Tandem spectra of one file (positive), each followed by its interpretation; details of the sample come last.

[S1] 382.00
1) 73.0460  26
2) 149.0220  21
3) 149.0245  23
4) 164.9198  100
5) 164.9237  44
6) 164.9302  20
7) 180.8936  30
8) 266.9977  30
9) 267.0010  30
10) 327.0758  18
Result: No formula scored well. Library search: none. Eluted at 88 s.

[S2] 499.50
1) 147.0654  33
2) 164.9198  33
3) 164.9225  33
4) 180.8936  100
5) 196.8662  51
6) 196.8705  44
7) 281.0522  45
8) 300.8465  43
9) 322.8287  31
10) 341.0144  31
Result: Reads as inorganic or metal-containing ion. Eluted at 99 s.

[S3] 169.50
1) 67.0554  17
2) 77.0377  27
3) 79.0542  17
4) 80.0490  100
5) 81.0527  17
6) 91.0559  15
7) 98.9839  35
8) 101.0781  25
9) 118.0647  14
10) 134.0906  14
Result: No formula scored well. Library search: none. Eluted at 135 s.

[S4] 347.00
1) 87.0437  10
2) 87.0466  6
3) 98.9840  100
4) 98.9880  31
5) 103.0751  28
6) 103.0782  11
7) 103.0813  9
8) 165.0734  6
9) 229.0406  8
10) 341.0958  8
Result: By mass alone: 103.0751 C5H11O2+, 87.0437 C4H7O2+. No formula scored well. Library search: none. Eluted at 189 s.

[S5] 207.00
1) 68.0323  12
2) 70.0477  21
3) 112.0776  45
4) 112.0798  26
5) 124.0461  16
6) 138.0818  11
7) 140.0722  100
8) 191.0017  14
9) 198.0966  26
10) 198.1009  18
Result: No formula scored well. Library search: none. Eluted at 279 s.

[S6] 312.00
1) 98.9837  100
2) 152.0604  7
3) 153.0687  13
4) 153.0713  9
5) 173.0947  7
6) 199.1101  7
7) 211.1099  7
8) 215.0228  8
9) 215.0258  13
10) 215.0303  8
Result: No formula scored well. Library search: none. Eluted at 407 s.

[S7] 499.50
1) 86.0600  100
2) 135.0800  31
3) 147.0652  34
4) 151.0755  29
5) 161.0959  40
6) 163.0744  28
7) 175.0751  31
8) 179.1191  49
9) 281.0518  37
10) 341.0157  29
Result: By mass alone: 161.0959 C11H13O+, 151.0755 C9H11O2+, 147.0652 C6H11O4+, 86.0600 C4H8NO+. No formula scored well. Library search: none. Eluted at 502 s.

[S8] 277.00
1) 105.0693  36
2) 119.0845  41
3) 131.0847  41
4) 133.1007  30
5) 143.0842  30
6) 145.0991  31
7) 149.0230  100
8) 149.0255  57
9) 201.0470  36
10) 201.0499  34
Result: By mass alone: 149.0230 C8H5O3+. Possible markers: 149.0230 (phthalate). No formula scored well. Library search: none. Eluted at 636 s.

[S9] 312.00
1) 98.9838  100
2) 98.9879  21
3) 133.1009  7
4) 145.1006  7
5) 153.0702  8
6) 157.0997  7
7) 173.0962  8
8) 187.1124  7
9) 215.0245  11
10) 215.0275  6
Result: No formula scored well. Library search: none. Eluted at 643 s.

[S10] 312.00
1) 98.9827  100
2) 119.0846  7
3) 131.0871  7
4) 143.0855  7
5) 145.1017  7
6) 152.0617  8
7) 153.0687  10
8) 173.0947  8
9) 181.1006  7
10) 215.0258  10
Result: No formula scored well. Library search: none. Eluted at 710 s.

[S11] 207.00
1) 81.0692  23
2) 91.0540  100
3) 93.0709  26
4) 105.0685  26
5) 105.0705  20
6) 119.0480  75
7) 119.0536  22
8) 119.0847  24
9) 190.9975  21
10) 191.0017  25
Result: No formula scored well. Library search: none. Eluted at 745 s.

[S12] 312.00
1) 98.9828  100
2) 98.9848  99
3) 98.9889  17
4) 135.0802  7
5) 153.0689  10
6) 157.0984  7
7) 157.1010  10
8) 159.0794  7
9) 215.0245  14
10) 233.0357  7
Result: No formula scored well. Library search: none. Eluted at 750 s.

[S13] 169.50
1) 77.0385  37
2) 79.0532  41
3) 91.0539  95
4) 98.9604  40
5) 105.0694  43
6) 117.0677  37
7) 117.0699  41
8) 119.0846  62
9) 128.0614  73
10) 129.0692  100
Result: No formula scored well. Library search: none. Eluted at 790 s.

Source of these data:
Source given for the study: Water
Run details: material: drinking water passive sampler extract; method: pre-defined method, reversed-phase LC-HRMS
